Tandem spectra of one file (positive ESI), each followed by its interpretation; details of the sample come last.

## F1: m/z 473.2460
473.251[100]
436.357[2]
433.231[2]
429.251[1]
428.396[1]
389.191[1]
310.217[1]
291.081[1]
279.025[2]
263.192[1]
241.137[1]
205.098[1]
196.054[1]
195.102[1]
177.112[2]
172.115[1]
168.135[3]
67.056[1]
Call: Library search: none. No confident formula. Retention time: 25.5 min.

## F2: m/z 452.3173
318.201[8]
317.196[19]
261.134[11]
255.159[19]
217.108[26] [C10H17O5+]
173.080[13] [C8H13O4+]
164.137[13]
163.133[100] [C8H19O3+]
157.086[23] [C8H13O3+]
156.074[6]
155.071[72] [C8H11O3+]
146.125[6]
145.123[45] [C8H17O2+]
111.045[7] [C6H7O2+]
107.070[13] [C4H11O3+]
101.097[14] [C6H13O+]
89.060[76] [C4H9O2+]
57.070[8] [C4H9+]
Call: [M+NH4]+ of C22H42O8; best candidate, uncertain: Bis[2-(2-butoxyethoxy)ethyl] hexandioate, CCCCOCCOCCOC(=O)CCCCC(=O)OCCOCCOCCCC. (p = 0.70). Retention time: 25.5 min.
Possible structures for C22H42O8 [M+NH4]+ (probability): 0.70 Bis[2-(2-butoxyethoxy)ethyl] hexandioate, CCCCOCCOCCOC(=O)CCCCC(=O)OCCOCCOCCCC; 0.03 bis[2-(2-butoxyethoxy)ethyl] 2-propylpropanedioate, CCCCOCCOCCOC(=O)C(CCC)C(=O)OCCOCCOCCCC; 0.27 other

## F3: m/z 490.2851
490.290[11] [C22H46NNaO7P+ precursor]
451.212[2]
450.259[3]
449.255[4]
448.250[38]
447.248[100] [C20H41NaO7P+ (C2H5N lost)]
446.395[5]
430.242[6]
429.239[14] [C20H39NaO6P+ (C2H7NO lost)]
368.285[6]
367.279[4]
328.293[8]
327.290[23] [C20H39O3+]
164.009[6] [C2H8NNaO4P+]
145.997[4] [C2H6NNaO3P+]
120.966[10]
99.078[3]
69.069[2]
Call: Likely the lipid LPE 17:0 (C22H46NO7P, [M+Na]+). (p = 0.89). Retention time: 25.9 min.

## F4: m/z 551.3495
551.356[100] [C29H52NaO8+ precursor]
348.221[1]
155.068[1] [C6H12NaO3+]
98.033[1]
Call: [M+Na]+ of C29H52O8; a weak lead is CCCCCCCCCc1ccc(OCCOCCOCCOCCOCCOCCOCCO)cc1 or something close to it. Class: Benzene and substituted derivatives. Another ion of the same compound would help confirm this. (p = 0.51). Retention time: 27.0 min.

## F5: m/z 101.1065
101.108[100] [C5H13N2+ precursor]
87.088[1]
86.085[4]
79.053[5]
75.096[1]
74.097[20] [C4H12N+ (HCN lost)]
72.081[9] [C4H10N+ (CH3N lost)]
71.060[2] [C3H7N2+ (C2H6 lost)]
62.014[4]
60.081[7] [C3H10N+ (C2H3N lost)]
60.065[2]
60.044[39]
59.062[4]
58.064[48] [C3H8N+ (C2H5N lost)]
57.057[46]
56.049[13] [C3H6N+ (C2H7N lost)]
51.022[3] [C4H3+ (CH10N2 lost)]
Call: Likely formula C5H12N2 ([M+H]+, ion C5H13N2+). (p = 0.75). Retention time: 29.3 min.

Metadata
Sample origin: Streptomyces sp.
Material: mycelium
Medium: GYM
Strain: CBMAI 2043
Data set: Endophytic Streptomyces sp. CBMAI 2043
MassIVE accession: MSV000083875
